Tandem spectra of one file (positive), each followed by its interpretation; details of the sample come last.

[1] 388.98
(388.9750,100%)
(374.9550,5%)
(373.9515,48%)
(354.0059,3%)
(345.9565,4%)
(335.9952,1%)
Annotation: Likely inorganic or metal-containing ion. (p = 0.80). Retention 6.9 min.

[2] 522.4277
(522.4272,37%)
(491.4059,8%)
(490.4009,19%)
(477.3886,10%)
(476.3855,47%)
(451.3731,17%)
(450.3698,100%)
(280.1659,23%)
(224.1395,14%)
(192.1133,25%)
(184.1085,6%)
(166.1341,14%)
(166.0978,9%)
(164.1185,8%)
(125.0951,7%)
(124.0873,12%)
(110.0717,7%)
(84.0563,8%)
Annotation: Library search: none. No confident formula. Fragments with one fitting formula: 166.1341 C9H16N3+, 166.0978 C8H12N3O+, 164.1185 C9H14N3+, 124.0873 C6H10N3+. Retention 6.9 min.

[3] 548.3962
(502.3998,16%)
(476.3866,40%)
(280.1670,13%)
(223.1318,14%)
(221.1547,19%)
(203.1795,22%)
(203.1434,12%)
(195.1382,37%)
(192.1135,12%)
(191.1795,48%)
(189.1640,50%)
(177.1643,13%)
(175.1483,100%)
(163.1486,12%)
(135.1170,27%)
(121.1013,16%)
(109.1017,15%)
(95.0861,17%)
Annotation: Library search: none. No confident formula. Fragments with one fitting formula: 163.1486 C12H19+, 109.1017 C8H13+, 95.0861 C7H11+. Retention 6.9 min.

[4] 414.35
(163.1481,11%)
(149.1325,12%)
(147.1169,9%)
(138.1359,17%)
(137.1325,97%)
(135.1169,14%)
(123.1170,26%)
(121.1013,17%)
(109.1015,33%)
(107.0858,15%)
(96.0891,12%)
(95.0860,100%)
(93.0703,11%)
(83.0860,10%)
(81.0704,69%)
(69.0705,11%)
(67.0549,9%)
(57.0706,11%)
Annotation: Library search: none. No confident formula. Fragments with one fitting formula: 163.1481 C12H19+, 149.1325 C11H17+, 147.1169 C11H15+, 137.1325 C10H17+, 123.1170 C9H15+, 109.1015 C8H13+, 107.0858 C8H11+, 95.0860 C7H11+, 93.0703 C7H9+, 83.0860 C6H11+, 81.0704 C6H9+, 69.0705 C5H9+, 67.0549 C5H7+, 57.0706 C4H9+. Retention 7.1 min.

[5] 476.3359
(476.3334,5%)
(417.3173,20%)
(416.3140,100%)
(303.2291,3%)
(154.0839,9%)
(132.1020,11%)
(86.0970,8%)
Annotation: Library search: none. No confident formula. Fragments with one fitting formula: 132.1020 C6H14NO2+, 86.0970 C5H12N+. Retention 7.1 min.

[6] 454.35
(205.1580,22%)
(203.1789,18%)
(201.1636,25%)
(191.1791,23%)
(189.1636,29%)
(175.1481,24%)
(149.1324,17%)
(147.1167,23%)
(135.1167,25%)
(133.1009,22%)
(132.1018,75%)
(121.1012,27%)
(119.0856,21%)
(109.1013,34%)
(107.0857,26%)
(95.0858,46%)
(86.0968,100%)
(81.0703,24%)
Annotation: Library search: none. No confident formula. Fragments with one fitting formula: 149.1324 C11H17+, 147.1167 C11H15+, 119.0856 C9H11+, 109.1013 C8H13+, 107.0857 C8H11+, 95.0858 C7H11+, 86.0968 C5H12N+, 81.0703 C6H9+. Retention 7.1 min.

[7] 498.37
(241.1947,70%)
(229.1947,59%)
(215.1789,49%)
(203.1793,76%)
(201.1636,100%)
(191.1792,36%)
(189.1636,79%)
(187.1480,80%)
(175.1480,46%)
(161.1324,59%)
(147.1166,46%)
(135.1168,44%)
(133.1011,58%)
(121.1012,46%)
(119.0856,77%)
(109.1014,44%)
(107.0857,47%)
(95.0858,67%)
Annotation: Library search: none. No confident formula. Fragments with one fitting formula: 161.1324 C12H17+, 147.1166 C11H15+, 119.0856 C9H11+, 109.1014 C8H13+, 107.0857 C8H11+, 95.0858 C7H11+. Retention 7.1 min.

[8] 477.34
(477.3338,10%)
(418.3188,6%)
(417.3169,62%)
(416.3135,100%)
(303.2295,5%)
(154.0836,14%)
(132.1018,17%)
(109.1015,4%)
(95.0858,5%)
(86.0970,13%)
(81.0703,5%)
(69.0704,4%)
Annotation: Tentative composition C26H47NNaO5+. The selected precursor is its M+1 isotope peak. (p = 0.52). Retention 7.1 min.

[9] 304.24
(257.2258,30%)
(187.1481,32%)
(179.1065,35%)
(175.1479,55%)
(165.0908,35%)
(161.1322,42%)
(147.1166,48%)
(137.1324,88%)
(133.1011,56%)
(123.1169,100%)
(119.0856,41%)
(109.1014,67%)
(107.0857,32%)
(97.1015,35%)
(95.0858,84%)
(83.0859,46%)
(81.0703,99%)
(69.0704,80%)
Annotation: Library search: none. No confident formula. Fragments with one fitting formula: 161.1322 C12H17+, 147.1166 C11H15+, 137.1324 C10H17+, 123.1169 C9H15+, 119.0856 C9H11+, 109.1014 C8H13+, 107.0857 C8H11+, 97.1015 C7H13+, 95.0858 C7H11+, 83.0859 C6H11+, 81.0703 C6H9+, 69.0704 C5H9+. Retention 7.1 min.

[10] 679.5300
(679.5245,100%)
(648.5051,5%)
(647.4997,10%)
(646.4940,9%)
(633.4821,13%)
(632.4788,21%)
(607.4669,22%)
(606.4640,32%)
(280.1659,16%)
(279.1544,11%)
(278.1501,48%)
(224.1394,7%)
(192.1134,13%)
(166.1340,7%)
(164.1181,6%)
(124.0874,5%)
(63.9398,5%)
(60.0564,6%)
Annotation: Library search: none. No confident formula. Fragments with one fitting formula: 166.1340 C9H16N3+, 164.1181 C9H14N3+. Retention 7.1 min.

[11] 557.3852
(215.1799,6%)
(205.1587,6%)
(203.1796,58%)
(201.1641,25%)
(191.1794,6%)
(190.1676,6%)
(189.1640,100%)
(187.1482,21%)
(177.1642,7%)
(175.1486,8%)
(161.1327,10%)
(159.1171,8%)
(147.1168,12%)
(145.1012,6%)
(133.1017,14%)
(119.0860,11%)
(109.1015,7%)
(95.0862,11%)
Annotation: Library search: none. No confident formula. Fragments with one fitting formula: 161.1327 C12H17+, 159.1171 C12H15+, 147.1168 C11H15+, 145.1012 C11H13+, 119.0860 C9H11+, 109.1015 C8H13+, 95.0862 C7H11+. Retention 7.2 min.

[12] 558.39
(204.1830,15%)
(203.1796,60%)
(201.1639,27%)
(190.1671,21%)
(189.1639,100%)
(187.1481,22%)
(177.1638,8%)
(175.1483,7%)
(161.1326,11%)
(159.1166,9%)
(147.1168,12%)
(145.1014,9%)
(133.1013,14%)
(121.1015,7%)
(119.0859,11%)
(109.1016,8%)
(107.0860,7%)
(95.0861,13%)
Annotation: Tentative composition C34H53O6+. Class: Prenol lipids. The selected precursor is its M+1 isotope peak. (p = 0.87). Retention 7.2 min.

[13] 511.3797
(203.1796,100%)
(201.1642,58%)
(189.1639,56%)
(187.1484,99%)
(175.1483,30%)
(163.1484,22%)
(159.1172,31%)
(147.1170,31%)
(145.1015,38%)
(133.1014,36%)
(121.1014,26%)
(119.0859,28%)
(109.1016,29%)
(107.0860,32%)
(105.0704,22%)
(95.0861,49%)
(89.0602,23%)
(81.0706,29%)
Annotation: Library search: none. No confident formula. Fragments with one fitting formula: 163.1484 C12H19+, 159.1172 C12H15+, 147.1170 C11H15+, 145.1015 C11H13+, 119.0859 C9H11+, 109.1016 C8H13+, 107.0860 C8H11+, 105.0704 C8H9+, 95.0861 C7H11+, 89.0602 C4H9O2+, 81.0706 C6H9+. Retention 7.2 min.

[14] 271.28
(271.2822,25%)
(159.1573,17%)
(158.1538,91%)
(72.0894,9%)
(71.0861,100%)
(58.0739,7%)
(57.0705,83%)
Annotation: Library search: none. No confident formula. Fragments with one fitting formula: 71.0861 C5H11+, 57.0705 C4H9+. Retention 7.2 min.

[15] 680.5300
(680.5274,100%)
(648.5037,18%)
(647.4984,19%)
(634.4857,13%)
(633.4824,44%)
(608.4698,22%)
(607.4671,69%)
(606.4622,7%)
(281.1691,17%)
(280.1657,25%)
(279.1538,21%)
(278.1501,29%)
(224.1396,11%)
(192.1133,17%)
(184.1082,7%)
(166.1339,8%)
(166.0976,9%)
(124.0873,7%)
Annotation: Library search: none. No confident formula. Fragments with one fitting formula: 166.1339 C9H16N3+, 166.0976 C8H12N3O+. Retention 7.2 min.

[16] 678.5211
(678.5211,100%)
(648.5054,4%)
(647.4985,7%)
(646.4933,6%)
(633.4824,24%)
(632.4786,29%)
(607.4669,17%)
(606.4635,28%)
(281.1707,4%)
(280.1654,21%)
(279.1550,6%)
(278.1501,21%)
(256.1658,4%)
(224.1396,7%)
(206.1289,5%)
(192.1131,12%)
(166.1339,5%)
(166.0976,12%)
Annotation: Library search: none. No confident formula. Fragments with one fitting formula: 166.1339 C9H16N3+, 166.0976 C8H12N3O+. Retention 7.3 min.

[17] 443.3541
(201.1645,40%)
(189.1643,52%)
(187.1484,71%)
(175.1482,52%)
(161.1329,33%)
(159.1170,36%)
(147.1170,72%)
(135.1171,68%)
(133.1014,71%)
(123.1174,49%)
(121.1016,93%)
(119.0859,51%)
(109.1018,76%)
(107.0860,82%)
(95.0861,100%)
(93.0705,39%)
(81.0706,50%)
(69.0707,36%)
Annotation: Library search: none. No confident formula. Fragments with one fitting formula: 161.1329 C12H17+, 159.1170 C12H15+, 147.1170 C11H15+, 123.1174 C9H15+, 119.0859 C9H11+, 109.1018 C8H13+, 107.0860 C8H11+, 95.0861 C7H11+, 93.0705 C7H9+, 81.0706 C6H9+, 69.0707 C5H9+. Retention 7.3 min.

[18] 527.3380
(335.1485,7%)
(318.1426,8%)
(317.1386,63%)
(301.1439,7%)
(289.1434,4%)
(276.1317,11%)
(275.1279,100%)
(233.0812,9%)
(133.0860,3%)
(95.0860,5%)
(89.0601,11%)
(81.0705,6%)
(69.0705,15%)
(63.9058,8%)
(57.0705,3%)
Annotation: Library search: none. No confident formula. Fragments with one fitting formula: 89.0601 C4H9O2+, 81.0705 C6H9+, 69.0705 C5H9+. Retention 7.4 min.

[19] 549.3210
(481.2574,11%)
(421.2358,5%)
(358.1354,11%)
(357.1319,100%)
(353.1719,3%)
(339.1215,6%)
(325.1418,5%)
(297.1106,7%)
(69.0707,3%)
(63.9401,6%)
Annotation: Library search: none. No confident formula. Retention 7.4 min.

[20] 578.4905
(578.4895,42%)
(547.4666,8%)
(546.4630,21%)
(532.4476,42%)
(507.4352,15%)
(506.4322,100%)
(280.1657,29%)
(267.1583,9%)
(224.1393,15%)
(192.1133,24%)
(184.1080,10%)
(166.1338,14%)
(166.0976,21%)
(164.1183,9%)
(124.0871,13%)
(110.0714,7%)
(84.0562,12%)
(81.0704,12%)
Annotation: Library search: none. No confident formula. Fragments with one fitting formula: 166.1338 C9H16N3+, 166.0976 C8H12N3O+, 164.1183 C9H14N3+, 124.0871 C6H10N3+, 110.0714 C5H8N3+, 81.0704 C6H9+. Retention 7.5 min.

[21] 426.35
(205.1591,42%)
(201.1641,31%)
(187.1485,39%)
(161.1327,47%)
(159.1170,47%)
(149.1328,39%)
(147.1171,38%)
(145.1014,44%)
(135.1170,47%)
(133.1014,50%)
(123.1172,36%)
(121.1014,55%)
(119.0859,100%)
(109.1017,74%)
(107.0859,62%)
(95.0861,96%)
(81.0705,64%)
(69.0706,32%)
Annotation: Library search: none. No confident formula. Fragments with one fitting formula: 161.1327 C12H17+, 159.1170 C12H15+, 149.1328 C11H17+, 147.1171 C11H15+, 145.1014 C11H13+, 123.1172 C9H15+, 119.0859 C9H11+, 109.1017 C8H13+, 107.0859 C8H11+, 95.0861 C7H11+, 81.0705 C6H9+, 69.0706 C5H9+. Retention 7.5 min.

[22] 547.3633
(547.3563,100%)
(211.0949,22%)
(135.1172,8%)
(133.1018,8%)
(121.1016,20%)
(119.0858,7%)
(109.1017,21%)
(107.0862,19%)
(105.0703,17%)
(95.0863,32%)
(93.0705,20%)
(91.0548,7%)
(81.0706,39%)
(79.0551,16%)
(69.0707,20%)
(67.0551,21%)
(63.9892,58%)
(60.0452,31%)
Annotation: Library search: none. No confident formula. Fragments with one fitting formula: 119.0858 C9H11+, 109.1017 C8H13+, 107.0862 C8H11+, 105.0703 C8H9+, 95.0863 C7H11+, 93.0705 C7H9+, 91.0548 C7H7+, 81.0706 C6H9+, 79.0551 C6H7+, 69.0707 C5H9+, 67.0551 C5H7+. Retention 7.5 min.

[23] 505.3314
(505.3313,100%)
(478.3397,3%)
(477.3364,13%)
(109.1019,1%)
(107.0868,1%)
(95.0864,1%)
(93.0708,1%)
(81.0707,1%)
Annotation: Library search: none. No confident formula. Fragments with one fitting formula: 109.1019 C8H13+, 93.0708 C7H9+, 81.0707 C6H9+. Retention 7.5 min.

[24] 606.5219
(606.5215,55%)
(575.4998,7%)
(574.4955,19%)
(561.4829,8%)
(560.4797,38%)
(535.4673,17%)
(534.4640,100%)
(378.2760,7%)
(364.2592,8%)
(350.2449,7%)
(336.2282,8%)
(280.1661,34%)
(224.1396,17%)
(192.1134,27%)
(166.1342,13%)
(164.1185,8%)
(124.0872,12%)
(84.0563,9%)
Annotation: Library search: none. No confident formula. Fragments with one fitting formula: 166.1342 C9H16N3+, 164.1185 C9H14N3+, 124.0872 C6H10N3+. Retention 7.6 min.

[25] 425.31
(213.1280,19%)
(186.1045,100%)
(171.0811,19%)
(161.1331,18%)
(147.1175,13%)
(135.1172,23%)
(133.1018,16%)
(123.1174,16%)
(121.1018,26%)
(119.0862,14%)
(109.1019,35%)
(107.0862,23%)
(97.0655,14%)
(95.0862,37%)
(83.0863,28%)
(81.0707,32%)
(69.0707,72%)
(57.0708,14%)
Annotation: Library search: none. No confident formula. Fragments with one fitting formula: 161.1331 C12H17+, 147.1175 C11H15+, 123.1174 C9H15+, 119.0862 C9H11+, 109.1019 C8H13+, 107.0862 C8H11+, 97.0655 C6H9O+, 95.0862 C7H11+, 83.0863 C6H11+, 81.0707 C6H9+. Retention 7.6 min.

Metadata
Organism or sample type: Euphorbiaceae
MS platform: Q-Exactive Plus
Preparation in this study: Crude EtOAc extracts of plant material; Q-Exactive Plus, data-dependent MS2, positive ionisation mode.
Extract: ethyl acetate
Setting: New Caledonia
Method: Q-Exactive Plus, ddMS2, positive mode
Material: plant crude extract
Project: New Caledonian Euphorbiaceae part1
